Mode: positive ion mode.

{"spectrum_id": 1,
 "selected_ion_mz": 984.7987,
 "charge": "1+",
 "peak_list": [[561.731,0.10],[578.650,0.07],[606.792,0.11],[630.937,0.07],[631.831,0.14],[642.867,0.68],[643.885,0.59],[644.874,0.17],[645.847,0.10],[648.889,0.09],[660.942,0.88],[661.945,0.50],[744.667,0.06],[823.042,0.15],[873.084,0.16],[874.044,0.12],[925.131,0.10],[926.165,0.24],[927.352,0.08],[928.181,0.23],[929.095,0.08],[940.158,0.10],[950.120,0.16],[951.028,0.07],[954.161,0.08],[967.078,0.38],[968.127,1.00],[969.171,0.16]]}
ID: Best ion formula, uncertain: C64H106NO6+. Much of the strong signal is not assigned to this ion. Retention 64.5 min.

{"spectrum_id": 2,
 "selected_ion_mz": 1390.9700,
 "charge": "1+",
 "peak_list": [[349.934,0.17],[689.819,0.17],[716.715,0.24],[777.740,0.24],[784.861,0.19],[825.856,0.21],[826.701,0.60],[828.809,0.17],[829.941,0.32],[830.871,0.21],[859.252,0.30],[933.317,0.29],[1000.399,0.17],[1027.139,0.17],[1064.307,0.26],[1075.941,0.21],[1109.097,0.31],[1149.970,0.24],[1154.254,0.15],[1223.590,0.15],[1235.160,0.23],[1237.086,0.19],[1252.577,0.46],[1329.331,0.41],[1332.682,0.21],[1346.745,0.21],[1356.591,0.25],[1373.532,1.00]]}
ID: Best ion formula, uncertain: C75H142NO17P2+. Another ion of the same compound would help confirm this. Much of the strong signal is not assigned to this ion. Retention 64.9 min.

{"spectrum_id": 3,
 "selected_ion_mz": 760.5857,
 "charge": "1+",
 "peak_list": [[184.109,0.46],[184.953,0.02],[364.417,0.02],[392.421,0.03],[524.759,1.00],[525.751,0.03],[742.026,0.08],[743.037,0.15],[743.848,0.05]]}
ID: Best ion formula, uncertain: C42H83NO8P+. Much of the strong signal is not assigned to this ion. Retention 66.0 min.

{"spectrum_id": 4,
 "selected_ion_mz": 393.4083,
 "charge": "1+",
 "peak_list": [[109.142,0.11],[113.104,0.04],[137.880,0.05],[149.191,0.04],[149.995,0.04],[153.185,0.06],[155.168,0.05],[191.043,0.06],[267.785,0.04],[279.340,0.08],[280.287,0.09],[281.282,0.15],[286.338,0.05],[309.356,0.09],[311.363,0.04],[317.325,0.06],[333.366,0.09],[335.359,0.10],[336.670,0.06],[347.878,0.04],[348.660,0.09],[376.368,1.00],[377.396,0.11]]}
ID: Composition C27H53O+; not identified further. This scan alone may not settle the call. Retention 68.6 min.

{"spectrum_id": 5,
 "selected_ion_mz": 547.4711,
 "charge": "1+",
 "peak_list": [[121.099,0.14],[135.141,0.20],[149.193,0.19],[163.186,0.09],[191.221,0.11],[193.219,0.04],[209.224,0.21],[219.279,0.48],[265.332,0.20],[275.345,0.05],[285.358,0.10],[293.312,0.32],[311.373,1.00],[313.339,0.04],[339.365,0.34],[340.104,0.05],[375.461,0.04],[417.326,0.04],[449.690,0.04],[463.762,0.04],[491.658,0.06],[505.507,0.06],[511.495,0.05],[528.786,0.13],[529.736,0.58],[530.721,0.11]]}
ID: Best ion formula, uncertain: C35H63O4+. Retention 69.0 min.

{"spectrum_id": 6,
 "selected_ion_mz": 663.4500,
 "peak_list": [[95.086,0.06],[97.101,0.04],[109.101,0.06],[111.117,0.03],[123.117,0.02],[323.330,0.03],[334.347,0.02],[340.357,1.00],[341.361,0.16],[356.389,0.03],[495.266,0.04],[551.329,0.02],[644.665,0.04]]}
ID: Best ion formula, uncertain: C42H64O4P+. Much of the strong signal is not assigned to this ion. Retention 69.1 min.

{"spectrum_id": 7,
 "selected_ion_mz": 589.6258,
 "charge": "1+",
 "peak_list": [[95.086,0.72,"C7H11+"],[97.101,0.56,"C7H13+"],[99.080,0.25,"C6H11O+"],[99.117,0.07,"C7H15+"],[109.101,1.00,"C8H13+"],[111.117,0.53,"C8H15+"],[121.101,0.12,"C9H13+"],[123.117,0.83,"C9H15+"],[125.133,0.20,"C9H17+"],[127.112,0.08,"C8H15O+"],[135.117,0.08,"C10H15+"],[137.132,0.48,"C10H17+"],[151.148,0.49,"C11H19+"],[165.164,0.28,"C12H21+"],[169.159,0.09,"C11H21O+"],[179.179,0.14,"C13H23+"],[193.196,0.09,"C14H25+"],[211.206,0.11,"C14H27O+"],[225.221,0.08,"C15H29O+"],[253.254,0.09,"C17H33O+"],[337.344,0.08],[348.363,0.26],[349.367,0.16],[351.362,0.08,"C24H47O+"],[379.394,0.08,"C26H51O+"],[421.441,0.09,"C29H57O+"],[477.500,0.07,"C33H65O+"],[572.615,0.08]]}
ID: Best ion formula, uncertain: C41H81O+. Confidence 0.52. Retention 69.1 min.

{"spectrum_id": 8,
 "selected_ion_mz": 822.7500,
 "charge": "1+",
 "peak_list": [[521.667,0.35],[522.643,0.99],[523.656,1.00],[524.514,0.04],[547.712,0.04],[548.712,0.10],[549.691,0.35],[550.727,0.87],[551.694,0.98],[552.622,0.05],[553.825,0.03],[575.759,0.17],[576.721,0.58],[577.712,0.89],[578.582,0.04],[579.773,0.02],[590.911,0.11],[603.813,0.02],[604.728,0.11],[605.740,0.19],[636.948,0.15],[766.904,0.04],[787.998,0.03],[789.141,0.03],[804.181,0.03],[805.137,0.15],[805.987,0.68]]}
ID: Composition C51H100NO6+; not identified further. This scan alone may not settle the call. Retention 69.8 min.

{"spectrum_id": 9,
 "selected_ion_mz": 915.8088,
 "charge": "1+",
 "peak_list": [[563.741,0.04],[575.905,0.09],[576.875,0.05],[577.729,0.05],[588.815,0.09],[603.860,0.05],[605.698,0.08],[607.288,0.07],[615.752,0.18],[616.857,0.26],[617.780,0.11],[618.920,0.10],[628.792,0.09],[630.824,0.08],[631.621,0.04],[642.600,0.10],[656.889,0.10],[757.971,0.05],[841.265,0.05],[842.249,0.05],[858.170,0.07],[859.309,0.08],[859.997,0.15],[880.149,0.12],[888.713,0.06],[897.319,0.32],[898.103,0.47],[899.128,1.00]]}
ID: Best ion formula, uncertain: C57H107N2O6+. Another ion of the same compound would help confirm this. Much of the strong signal is not assigned to this ion. Retention 70.7 min.

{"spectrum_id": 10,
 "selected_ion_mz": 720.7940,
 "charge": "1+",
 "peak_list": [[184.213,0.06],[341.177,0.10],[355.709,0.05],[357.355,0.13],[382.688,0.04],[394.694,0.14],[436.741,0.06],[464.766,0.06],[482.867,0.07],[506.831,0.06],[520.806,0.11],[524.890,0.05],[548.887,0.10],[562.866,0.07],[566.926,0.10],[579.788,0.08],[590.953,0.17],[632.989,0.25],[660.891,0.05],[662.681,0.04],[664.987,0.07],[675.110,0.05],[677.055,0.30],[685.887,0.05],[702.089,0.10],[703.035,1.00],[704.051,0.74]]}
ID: Best ion formula, uncertain: C49H102NO+. This scan alone may not settle the call. Retention 75.7 min.

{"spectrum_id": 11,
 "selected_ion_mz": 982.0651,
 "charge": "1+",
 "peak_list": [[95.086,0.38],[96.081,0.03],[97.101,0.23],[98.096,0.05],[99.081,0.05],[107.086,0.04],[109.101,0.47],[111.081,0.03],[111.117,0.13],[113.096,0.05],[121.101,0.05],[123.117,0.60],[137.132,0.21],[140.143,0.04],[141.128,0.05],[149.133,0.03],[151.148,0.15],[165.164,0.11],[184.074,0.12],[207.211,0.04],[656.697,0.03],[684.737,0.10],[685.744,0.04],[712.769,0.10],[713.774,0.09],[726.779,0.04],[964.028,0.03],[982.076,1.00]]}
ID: Fragments with one fitting formula: 165.164 C12H21+, 151.148 C11H19+, 149.133 C11H17+, 140.143 C9H18N+, 137.132 C10H17+, 123.117 C9H15+, 121.101 C9H13+, 111.117 C8H15+, 111.081 C7H11O+, 109.101 C8H13+, 107.086 C8H11+, 98.096 C6H12N+, 97.101 C7H13+, 96.081 C6H10N+, 95.086 C7H11+. Retention 77.2 min.

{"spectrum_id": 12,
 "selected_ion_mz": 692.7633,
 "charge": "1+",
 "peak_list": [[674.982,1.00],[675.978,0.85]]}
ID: Reads as inorganic or metal-containing ion. This scan alone may not settle the call. Confidence 0.71. Retention 78.8 min.

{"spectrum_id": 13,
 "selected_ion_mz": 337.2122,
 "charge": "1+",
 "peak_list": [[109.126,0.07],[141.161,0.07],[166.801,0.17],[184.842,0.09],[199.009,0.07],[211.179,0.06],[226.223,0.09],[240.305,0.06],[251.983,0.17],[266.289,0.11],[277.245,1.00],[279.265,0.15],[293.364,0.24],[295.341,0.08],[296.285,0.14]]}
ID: Best ion formula, uncertain: C18H29N2O4+. Much of the strong signal is not assigned to this ion. Retention 82.3 min.

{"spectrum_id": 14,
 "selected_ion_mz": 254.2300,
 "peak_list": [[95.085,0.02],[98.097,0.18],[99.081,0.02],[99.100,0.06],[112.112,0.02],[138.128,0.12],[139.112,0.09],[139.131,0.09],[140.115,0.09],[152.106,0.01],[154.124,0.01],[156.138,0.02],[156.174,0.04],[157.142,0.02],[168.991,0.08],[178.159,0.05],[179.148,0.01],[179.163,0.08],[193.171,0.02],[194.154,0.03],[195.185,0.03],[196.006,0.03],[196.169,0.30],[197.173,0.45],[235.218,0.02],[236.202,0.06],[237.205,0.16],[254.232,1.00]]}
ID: Best ion formula, uncertain: C15H29N2O+. The selected precursor is its M+1 isotope peak. Retention 84.0 min.

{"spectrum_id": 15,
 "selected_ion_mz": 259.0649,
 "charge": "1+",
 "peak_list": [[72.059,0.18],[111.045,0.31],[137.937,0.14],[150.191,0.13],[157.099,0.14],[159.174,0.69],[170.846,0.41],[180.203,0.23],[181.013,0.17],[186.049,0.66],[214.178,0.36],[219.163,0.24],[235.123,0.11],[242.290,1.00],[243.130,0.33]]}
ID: Fragments with one fitting formula: 111.045 C6H7O2+. Retention 88.9 min.

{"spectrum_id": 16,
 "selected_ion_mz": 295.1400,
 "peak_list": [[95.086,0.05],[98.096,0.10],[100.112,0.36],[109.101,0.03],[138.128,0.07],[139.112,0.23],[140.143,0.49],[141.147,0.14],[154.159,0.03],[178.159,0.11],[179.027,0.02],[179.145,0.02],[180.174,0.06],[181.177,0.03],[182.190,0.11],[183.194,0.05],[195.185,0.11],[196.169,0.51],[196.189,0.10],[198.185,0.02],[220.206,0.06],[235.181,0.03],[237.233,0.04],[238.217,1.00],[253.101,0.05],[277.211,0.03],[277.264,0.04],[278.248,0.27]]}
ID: Fragments with one fitting formula: 140.143 C9H18N+, 138.128 C9H16N+, 100.112 C6H14N+, 98.096 C6H12N+. Retention 88.9 min.

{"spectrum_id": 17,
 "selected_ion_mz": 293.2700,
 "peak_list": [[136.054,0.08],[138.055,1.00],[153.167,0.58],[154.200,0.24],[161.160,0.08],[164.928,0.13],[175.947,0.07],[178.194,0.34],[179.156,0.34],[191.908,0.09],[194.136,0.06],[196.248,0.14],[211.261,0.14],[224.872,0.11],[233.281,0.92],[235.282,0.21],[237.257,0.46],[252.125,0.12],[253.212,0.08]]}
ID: Composition C17H33N4+; not identified further. This scan alone may not settle the call. Much of the strong signal is not assigned to this ion. Retention 90.1 min.

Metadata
Sample origin: Homo sapiens
Mass spectrometer: LTQ Orbitrap Velos
Study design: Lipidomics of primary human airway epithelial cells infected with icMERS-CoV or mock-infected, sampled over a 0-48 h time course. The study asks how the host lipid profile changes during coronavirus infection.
Material: primary human airway epithelial cells
Treatment: icMERS-CoV infection
Method: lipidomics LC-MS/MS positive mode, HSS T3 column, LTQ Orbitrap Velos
Time: 48 h
Project: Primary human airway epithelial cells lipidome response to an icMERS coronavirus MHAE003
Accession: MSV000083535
